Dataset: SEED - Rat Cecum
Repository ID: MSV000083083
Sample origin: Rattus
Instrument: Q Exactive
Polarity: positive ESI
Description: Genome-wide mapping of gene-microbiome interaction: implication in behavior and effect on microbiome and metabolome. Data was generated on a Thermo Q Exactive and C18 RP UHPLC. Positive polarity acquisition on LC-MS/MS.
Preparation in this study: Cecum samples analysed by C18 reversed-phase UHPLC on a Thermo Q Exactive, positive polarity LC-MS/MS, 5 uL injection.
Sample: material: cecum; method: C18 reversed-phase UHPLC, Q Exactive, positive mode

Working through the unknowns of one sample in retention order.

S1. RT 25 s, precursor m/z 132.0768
72.9374 = 27
86.0965 = 36
87.0264 = 5
90.0550 = 100 = C3H8NO2+
90.9477 = 10
113.9636 = 15
132.0767 = 55 = precursor
Result: Likely Creatine, CN(CC(=O)O)C(=N)N (C4H9N3O2, [M+H]+). Likely class: Carboxylic acids and derivatives.
Ranked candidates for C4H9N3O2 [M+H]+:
  0.87 Creatine, CN(CC(=O)O)C(=N)N
  0.13 something else

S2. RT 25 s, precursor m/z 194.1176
58.0656 = 19 = C3H8N+
135.0441 = 67 = C8H7O2+
135.0915 = 7
136.0759 = 3 = C8H10NO+
151.1229 = 5
153.0409 = 8
188.9243 = 3
194.1177 = 100 = precursor
Result: Tentatively (4-carboxyphenyl)methyl-trimethylazanium, C[N+](C)(C)Cc1ccc(C(=O)O)cc1 (C11H16NO2, [M]+).
Ranked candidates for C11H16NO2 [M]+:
  0.55 (4-carboxyphenyl)methyl-trimethylazanium, C[N+](C)(C)Cc1ccc(C(=O)O)cc1
  0.06 (3-carboxyphenyl)methyl-trimethylazanium, C[N+](C)(C)Cc1cccc(C(=O)O)c1
  0.39 something else

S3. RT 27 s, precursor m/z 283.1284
56.0499 = 8 = C3H6N+
70.0653 = 11 = C4H8N+
74.0603 = 100 = C3H8NO+
84.0810 = 22 = C5H10N+
92.9361 = 5
94.8902 = 5
109.0759 = 5 = C6H9N2+
110.0715 = 11
136.0758 = 31 = C8H10NO+
150.0775 = 76
152.0568 = 13
165.0544 = 31 = C9H9O3+
182.0813 = 48 = C9H12NO3+
237.1233 = 9 = C12H17N2O3+
276.1633 = 7
283.1248 = 42
Result: [M+H]+ of C13H18N2O5; probably Thr-Tyr, CC(O)C(N)C(=O)NC(Cc1ccc(O)cc1)C(=O)O or a near isomer. Likely class: Carboxylic acids and derivatives.
Ranked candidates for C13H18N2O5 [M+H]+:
  0.73 Thr-Tyr, CC(O)C(N)C(=O)NC(Cc1ccc(O)cc1)C(=O)O
  0.27 something else

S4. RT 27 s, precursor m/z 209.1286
55.0547 = 24 = C4H7+
70.0653 = 6 = C4H8N+
83.0491 = 10 = C5H7O+
84.0810 = 7 = C5H10N+
87.0442 = 48 = C4H7O2+
101.0597 = 61 = C5H9O2+
109.0761 = 39 = C6H9N2+
109.1268 = 5
110.0600 = 61 = C6H8NO+
110.0714 = 18
112.0764 = 4
113.9635 = 6
121.0648 = 8 = C8H9O+
123.0917 = 52 = C7H11N2+
136.0865 = 6
149.1074 = 7 = C9H13N2+
150.0551 = 6 = C8H8NO2+
150.0907 = 7 = C9H12NO+
151.0868 = 8 = C8H11N2O+
181.1094 = 7 = C10H15NO2+•
182.0668 = 7
192.1024 = 6 = C11H14NO2+
209.1286 = 100 = precursor
Result: Tentative composition C11H17N2O2+.

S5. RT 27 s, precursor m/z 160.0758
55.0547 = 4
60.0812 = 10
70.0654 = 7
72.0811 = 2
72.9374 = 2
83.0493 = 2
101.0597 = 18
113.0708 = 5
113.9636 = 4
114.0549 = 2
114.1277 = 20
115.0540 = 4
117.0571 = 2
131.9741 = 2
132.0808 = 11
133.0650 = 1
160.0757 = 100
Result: C10H10NO+; most likely C10H9NO as [M+H]+. No structure assigned.

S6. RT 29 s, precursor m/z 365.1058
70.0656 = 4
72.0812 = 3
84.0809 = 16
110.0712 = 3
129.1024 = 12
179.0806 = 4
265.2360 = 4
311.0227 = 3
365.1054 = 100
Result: Small ions: 129.1024 C6H13N2O+, 110.0712 C5H8N3+, 84.0809 C5H10N+, 72.0812 C4H10N+, 70.0656 C4H8N+.

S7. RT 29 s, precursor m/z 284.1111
70.0655 = 11 = C4H8N+
74.0604 = 27 = C3H8NO+
78.0553 = 4 = C2H8NO2+
109.0654 = 6 = C7H9O+
110.0714 = 6
122.0579 = 7 = C5H9NNaO+
136.0760 = 7 = C8H10NO+
158.1099 = 5
182.0816 = 8 = C9H12NO3+
185.0421 = 24 = C6H10NaO5+
266.1011 = 6
284.1101 = 100 = precursor
Result: Tentative composition C11H19NNaO6+. A better scan would help confirm this.

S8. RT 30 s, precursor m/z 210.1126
55.0548 = 39 = C4H7+
81.0338 = 5 = C5H5O+
83.0492 = 9 = C5H7O+
84.0812 = 4 = C5H10N+
87.0441 = 21 = C4H7O2+
93.1030 = 5
101.0598 = 55 = C5H9O2+
109.0759 = 8
110.0601 = 100 = C6H8NO+
111.0633 = 5
123.0916 = 18
131.9735 = 4
146.9740 = 8
152.0709 = 6 = C8H10NO2+
164.9847 = 19
169.9899 = 20
182.0673 = 17
210.1122 = 98 = precursor
Result: C11H16NO3+; most likely C11H15NO3 as [M+H]+. No structure assigned.

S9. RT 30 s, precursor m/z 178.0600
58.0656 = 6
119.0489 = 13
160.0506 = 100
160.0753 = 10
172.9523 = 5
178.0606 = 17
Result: Mass differences fit H2O to 160.0506. Small ions: 58.0656 C3H8N+.

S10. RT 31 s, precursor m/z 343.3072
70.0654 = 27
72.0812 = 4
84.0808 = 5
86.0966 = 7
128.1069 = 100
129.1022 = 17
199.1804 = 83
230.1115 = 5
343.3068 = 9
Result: Formula candidates: C18H39N4O2+ (90% of fragment height). The first would be C18H38N4O2 as [M+H]+. Assuming C18H39N4O2+: peaks explained: 199.1804 C11H23N2O+, 129.1022 C6H13N2O+, 128.1069 C7H14NO+, 86.0966 C5H12N+, 84.0808 C5H10N+, 72.0812 C4H10N+, 70.0654 C4H8N+.

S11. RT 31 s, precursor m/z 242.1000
83.0605 = 10
84.0445 = 3 = C4H6NO+
84.0807 = 1 = C5H10N+
86.0965 = 5 = C5H12N+
112.0367 = 10 = C3H7NNaO2+
128.0316 = 1 = C3H7NNaO3+
129.1024 = 2
153.0522 = 10 = C6H10NaO3+
181.0937 = 1
194.0779 = 1 = C8H13NNaO3+
196.1445 = 4
197.1282 = 1
224.0895 = 13 = C9H15NNaO4+
225.0929 = 1
242.0998 = 100 = precursor
Result: Likely pantothenic acid, CC(C)(CO)C(O)C(=O)NCCC(=O)O (C9H17NO5, [M+Na]+). Likely class: Organooxygen compounds.
Ranked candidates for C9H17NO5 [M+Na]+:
  0.88 pantothenic acid, CC(C)(CO)C(O)C(=O)NCCC(=O)O
  0.12 something else

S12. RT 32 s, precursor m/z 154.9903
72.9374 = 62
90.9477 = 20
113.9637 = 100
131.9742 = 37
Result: Likely inorganic or metal-containing ion.

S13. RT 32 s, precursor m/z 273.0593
70.0655 = 7 = C4H8N+
84.0810 = 4
86.0965 = 4
159.0278 = 100 = C5H4N4NaO+
175.1189 = 4
273.0597 = 41 = precursor
Result: C10H10N4NaO4+; most likely C10H10N4O4 as [M+Na]+. No structure assigned.
Ranked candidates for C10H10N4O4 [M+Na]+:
  0.09 O=c1[nH]cnc2c1ncn2C1OC(CO)C2OC21
  0.03 O=c1[nH]cnc2c1ncn2C1OC(CO)=CC1O
  0.88 something else

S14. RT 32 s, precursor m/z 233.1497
56.0499 = 12 = C3H6N+
74.0603 = 100 = C3H8NO+
86.0964 = 23 = C5H12N+
132.1019 = 27 = C6H14NO2+
187.1444 = 26 = C9H19N2O2+
233.1490 = 9 = precursor
Result: C10H21N2O4+; most likely C10H20N2O4 as [M+H]+. No structure assigned. Likely class: Carboxylic acids and derivatives.
Ranked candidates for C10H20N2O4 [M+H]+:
  0.30 Threonylleucine, CC(C)CC(NC(=O)C(N)C(C)O)C(=O)O
  0.10 Thr-Ile, CCC(C)C(NC(=O)C(N)C(C)O)C(=O)O
  0.60 something else

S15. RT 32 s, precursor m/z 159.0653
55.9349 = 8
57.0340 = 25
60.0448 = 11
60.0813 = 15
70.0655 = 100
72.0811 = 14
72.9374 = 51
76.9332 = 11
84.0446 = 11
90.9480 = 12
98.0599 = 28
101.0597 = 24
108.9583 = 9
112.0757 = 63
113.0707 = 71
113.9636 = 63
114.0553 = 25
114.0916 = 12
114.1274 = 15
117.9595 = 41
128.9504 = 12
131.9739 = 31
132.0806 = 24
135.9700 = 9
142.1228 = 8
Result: Small ions: 114.0553 C5H8NO2+, 113.0707 C5H9N2O+, 101.0597 C5H9O2+, 98.0599 C5H8NO+, 84.0446 C4H6NO+, 57.0340 C3H5O+.
